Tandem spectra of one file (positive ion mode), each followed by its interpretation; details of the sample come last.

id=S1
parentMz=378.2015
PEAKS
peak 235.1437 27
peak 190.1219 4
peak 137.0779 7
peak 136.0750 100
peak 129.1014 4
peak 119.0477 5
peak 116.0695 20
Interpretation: Likely Tyr-Val-Pro, CC(C)C(NC(=O)C(N)Cc1ccc(O)cc1)C(=O)N1CCCC1C(=O)O or a close isomer (C19H27N3O5, [M+H]+). Class: Carboxylic acids and derivatives. Estimated probability 0.79. Retention 3.8 min.
Chance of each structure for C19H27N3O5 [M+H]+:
Tyr-Val-Pro, CC(C)C(NC(=O)C(N)Cc1ccc(O)cc1)C(=O)N1CCCC1C(=O)O, p=79%
not listed, p=21%
Peak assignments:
116.0695 C5H10NO2+
119.0477 C8H7O+
129.1014 C6H13N2O+
136.0750 C8H10NO+
190.1219 C12H16NO+
235.1437 C13H19N2O2+

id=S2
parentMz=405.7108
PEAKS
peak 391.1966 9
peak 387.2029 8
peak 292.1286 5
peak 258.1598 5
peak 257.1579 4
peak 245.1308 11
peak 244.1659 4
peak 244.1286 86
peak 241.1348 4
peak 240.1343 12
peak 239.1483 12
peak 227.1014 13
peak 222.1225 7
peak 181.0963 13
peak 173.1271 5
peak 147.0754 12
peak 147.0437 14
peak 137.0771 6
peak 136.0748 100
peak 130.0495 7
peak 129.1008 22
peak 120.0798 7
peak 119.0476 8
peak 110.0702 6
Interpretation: Small ions: 147.0754 C5H11N2O3+, 130.0495 C5H8NO3+, 120.0798 C8H10N+, 110.0702 C5H8N3+. Retention 3.8 min.

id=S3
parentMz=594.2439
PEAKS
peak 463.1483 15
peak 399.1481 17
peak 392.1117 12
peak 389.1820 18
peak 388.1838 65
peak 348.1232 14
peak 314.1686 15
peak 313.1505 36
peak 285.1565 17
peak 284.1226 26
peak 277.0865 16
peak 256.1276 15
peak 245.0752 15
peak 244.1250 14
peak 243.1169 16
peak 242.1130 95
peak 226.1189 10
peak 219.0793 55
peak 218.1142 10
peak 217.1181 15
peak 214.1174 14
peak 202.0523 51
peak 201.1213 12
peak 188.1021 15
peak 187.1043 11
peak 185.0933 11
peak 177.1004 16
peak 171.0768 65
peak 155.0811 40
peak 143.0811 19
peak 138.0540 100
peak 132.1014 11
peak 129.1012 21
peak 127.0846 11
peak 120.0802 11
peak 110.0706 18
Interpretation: Likely formula C23H39N5O11S ([M+H]+, ion C23H40N5O11S+). This scan alone may not settle the call. Estimated probability 0.88. Retention 3.8 min.
Peak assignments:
110.0706 C5H8N3+
120.0802 C8H10N+
129.1012 C6H13N2O+
132.1014 C6H14NO2+
138.0540 C7H8NO2+
143.0811 C6H11N2O2+
155.0811 C7H11N2O2+
185.0933 C11H11N3+•
188.1021 C7H14N3O3+
202.0523 C8H12NO3S+
214.1174 C9H16N3O3+
217.1181 C9H17N2O4+
226.1189 C12H18O4+•
242.1130 C10H16N3O4+
244.1250 C5H18N5O6+
245.0752 C9H13N2O6+
256.1276 C11H18N3O4+
277.0865 C6H17N2O10+
284.1226 C12H18N3O5+
348.1232 C9H22N3O11+
463.1483 C17H27N4O9S+

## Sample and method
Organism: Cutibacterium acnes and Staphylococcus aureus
Acquired on: maXis
Study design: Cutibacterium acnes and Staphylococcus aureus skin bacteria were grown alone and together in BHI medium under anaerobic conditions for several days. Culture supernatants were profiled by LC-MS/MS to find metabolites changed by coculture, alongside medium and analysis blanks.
Run details: medium: BHI broth, anaerobic; extract: methanol-water (4:1); time: day 8; treatment: coculture; material: culture supernatant; strain: KPA171202 and JE2
Project: C.acnes and S.aureus BHI coculture
